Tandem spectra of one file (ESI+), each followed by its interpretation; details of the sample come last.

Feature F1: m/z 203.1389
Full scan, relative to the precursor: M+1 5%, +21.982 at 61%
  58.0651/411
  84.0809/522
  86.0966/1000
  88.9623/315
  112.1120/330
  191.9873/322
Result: Main product ions: 86.0966 C5H12N+, 84.0809 C5H10N+. Ion formula probably C9H19N2O3+. tR 996 s. Energy setting: 50.

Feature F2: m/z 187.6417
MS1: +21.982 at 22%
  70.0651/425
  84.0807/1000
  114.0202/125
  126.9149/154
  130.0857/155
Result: No confident formula. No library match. tR 996 s. Energy setting: 50.

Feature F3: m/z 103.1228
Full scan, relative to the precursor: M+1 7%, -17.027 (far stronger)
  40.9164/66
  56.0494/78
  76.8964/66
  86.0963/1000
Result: Neutral losses: NH3 to 86.0963. Fragments: 86.0963 C5H12N+, 56.0494 C3H6N+. C5H15N2+; most likely C5H14N2 as [M+H]+. No structure assigned. tR 997 s. Energy setting: 50.
Ranked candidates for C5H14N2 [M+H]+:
- Cadaverine, NCCCCCN 0.34
- Dimethylaminopropylamine, CN(C)CCCN 0.05
- N-Isopropylethylenediamine, CC(C)NCCN 0.04
- none of these 0.57

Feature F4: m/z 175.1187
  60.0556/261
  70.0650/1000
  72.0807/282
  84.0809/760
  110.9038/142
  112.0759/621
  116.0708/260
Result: Assigned ions: 116.0708 C5H10NO2+, 84.0809 C5H10N+, 72.0807 C4H10N+, 70.0650 C4H8N+. [M+H]+ of C6H14N4O2, probably Arginine, NC(N)=NCCCC(N)C(=O)O. The spectrum may be mixed. tR 997 s. Energy setting: 50.
Ranked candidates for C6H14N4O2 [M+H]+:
- Arginine, NC(N)=NCCCC(N)C(=O)O 0.75
- none of these 0.25

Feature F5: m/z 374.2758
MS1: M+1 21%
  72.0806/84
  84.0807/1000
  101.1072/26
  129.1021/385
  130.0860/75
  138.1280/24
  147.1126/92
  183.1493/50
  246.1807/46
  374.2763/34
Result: [M+H]+ of C17H35N5O4; a weak lead is lysylvalyllysine, CC(C)C(NC(=O)C(N)CCCCN)C(=O)NC(CCCCN)C(=O)O or something close to it. tR 997 s. Energy setting: 50.
Ranked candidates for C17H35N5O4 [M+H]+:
- lysylvalyllysine, CC(C)C(NC(=O)C(N)CCCCN)C(=O)NC(CCCCN)C(=O)O 0.52
- none of these 0.48

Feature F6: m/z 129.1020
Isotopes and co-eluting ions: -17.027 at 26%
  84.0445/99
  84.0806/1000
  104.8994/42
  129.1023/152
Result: Neutral losses: CH3NO to 84.0806. C6H13N2O+; most likely C6H12N2O as [M+H]+. No structure assigned. Likely class: Carboxylic acids and derivatives. tR 998 s. Energy setting: 50.
Ranked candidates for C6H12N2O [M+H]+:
- NC1CCCCNC1=O 0.30
- none of these 0.70

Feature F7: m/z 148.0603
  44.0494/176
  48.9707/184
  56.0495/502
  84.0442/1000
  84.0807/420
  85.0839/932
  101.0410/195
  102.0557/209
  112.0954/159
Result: Neutral losses: CH2O2 + H2O to 84.0442. Peaks explained: 102.0557 C4H8NO2+, 84.0442 C4H6NO+, 56.0495 C3H6N+, 44.0494 C2H6N+. [M+H]+ of C5H9NO4, probably glutamic acid, NC(CCC(=O)O)C(=O)O. The spectrum may be mixed. tR 998 s. Energy setting: 50.

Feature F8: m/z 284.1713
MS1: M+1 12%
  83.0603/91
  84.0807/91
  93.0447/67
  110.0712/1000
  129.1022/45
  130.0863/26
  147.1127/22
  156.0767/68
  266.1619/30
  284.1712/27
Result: Peaks explained: 110.0712 C5H8N3+, 84.0807 C5H10N+. [M+H]+ of C12H21N5O3; a weak lead is Histidinyl-Lysine, NCCCCC(NC(=O)C(N)Cc1c[nH]cn1)C(=O)O or something close to it. tR 998 s. Energy setting: 50.
Ranked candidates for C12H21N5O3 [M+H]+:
- Histidinyl-Lysine, NCCCCC(NC(=O)C(N)Cc1c[nH]cn1)C(=O)O 0.33
- lysylhistidine, NCCCCC(N)C(=O)NC(Cc1cnc[nH]1)C(=O)O 0.14
- none of these 0.53

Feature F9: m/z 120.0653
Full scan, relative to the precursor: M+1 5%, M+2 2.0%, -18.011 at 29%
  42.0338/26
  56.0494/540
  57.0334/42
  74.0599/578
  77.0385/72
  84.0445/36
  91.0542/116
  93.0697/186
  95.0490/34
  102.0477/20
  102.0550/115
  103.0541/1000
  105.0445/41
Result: Neutral losses: H2O to 102.0550, CH2O2 to 74.0599, CH2O2 + H2O to 56.0494. Ion formula C4H10NO3+; adduct and structure open. tR 998 s. Energy setting: 50.

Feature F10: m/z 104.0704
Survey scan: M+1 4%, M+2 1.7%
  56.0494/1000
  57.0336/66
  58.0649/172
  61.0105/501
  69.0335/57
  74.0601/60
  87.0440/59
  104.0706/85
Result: Neutral losses: CH2O2 to 58.0649. Main product ions: 58.0649 C3H8N+, 57.0336 C3H5O+, 56.0494 C3H6N+. C4H10NO2+; most likely C4H9NO2 as [M+H]+. No structure assigned. tR 998 s. Energy setting: 50.
Ranked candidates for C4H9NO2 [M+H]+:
- (3-aminooxetan-3-yl)methanol, NC1(CO)COC1 0.11
- none of these 0.89

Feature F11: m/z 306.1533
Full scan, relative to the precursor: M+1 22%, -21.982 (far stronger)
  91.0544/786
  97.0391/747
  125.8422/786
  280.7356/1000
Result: Ion formula probably C12H21N5NaO3+. This scan alone may not settle the call. Some main peaks are unassigned, so the spectrum may be mixed. tR 999 s. Energy setting: 50.

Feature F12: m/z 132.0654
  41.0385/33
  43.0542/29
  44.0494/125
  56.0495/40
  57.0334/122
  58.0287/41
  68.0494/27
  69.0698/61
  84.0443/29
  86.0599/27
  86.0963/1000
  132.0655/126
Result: Peaks explained: 58.0287 C2H4NO+, 57.0334 C3H5O+, 44.0494 C2H6N+. Ion formula C5H10NO3+; adduct and structure open. Some main peaks are unassigned, so the spectrum may be mixed. The spectrum may be mixed. tR 999 s. Energy setting: 50.

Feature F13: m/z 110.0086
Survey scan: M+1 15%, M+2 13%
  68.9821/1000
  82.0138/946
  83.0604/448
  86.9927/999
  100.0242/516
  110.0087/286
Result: Likely magnesium adduct ion: MgC3H4NO2+. tR 999 s. Energy setting: 50.

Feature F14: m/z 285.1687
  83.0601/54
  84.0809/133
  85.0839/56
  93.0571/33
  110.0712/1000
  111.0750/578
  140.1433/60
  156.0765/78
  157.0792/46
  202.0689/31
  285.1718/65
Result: By mass alone: 156.0765 C6H10N3O2+, 140.1433 C9H18N+, 110.0712 C5H8N3+, 84.0809 C5H10N+, 83.0601 C4H7N2+. Commonly read as 110.0712 (histidine immonium), though other structures fit. No confident formula. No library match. The spectrum may be mixed. tR 999 s. Energy setting: 50.

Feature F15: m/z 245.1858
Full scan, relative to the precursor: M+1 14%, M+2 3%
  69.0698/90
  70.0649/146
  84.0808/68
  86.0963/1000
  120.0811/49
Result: Peaks explained: 86.0963 C5H12N+, 70.0649 C4H8N+, 69.0698 C5H9+. [M+H]+ of C12H24N2O3; a weak lead is H-Leu-Ile-OH, CCC(C)C(NC(=O)C(N)CC(C)C)C(=O)O or something close to it. Likely class: Carboxylic acids and derivatives. tR 1000 s. Energy setting: 50.

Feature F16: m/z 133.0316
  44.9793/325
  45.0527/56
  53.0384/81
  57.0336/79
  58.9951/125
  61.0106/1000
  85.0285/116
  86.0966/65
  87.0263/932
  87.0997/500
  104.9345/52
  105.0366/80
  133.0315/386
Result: Neutral losses: CH2O2 to 87.0263. C5H9O2S+; most likely C5H8O2S as [M+H]+. No structure assigned. The spectrum may be mixed. tR 1000 s. Energy setting: 50.
Ranked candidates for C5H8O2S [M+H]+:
- 3-methylsulfanyloxolan-2-one, CSC1CCOC1=O 0.19
- none of these 0.81

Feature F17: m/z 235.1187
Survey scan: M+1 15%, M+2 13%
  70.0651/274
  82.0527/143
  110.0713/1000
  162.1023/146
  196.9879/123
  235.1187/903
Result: Peaks explained: 162.1023 C9H12N3+, 110.0713 C5H8N3+, 70.0651 C4H8N+. [M+H]+ of C11H14N4O2, probably Cyclo(his-pro), O=C1C(Cc2cnc[nH]2)N=C(O)C2CCCN12. tR 1000 s. Energy setting: 50.
Ranked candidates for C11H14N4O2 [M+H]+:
- Cyclo(his-pro), O=C1C(Cc2cnc[nH]2)N=C(O)C2CCCN12 0.85
- none of these 0.15

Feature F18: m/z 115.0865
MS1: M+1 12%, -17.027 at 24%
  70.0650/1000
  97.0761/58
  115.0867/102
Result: Neutral losses: CH3NO to 70.0650. Peaks explained: 97.0761 C5H9N2+, 70.0650 C4H8N+. Ion formula C5H11N2O+; adduct and structure open. tR 1001 s. Energy setting: 50.
Ranked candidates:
- Ornithine, NCCCC(N)C(=O)O as [M+H-H2O]+ 0.30
- prolinamide, NC(=O)C1CCCN1 as [M+H]+ 0.06
- 3-aminopiperidin-2-one, NC1CCCNC1=O as [M+H]+ 0.04
- none of these 0.60

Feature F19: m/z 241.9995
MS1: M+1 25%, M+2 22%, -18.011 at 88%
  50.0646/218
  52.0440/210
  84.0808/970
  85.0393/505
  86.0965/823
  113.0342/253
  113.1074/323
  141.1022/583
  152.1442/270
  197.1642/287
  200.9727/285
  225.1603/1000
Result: No confident formula. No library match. tR 1001 s. Energy setting: 50.

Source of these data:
Acquired on: Thermo Orbitrap Exploris 240
Run type: pooled QC
This injection: material: Bacterial cells
Dataset: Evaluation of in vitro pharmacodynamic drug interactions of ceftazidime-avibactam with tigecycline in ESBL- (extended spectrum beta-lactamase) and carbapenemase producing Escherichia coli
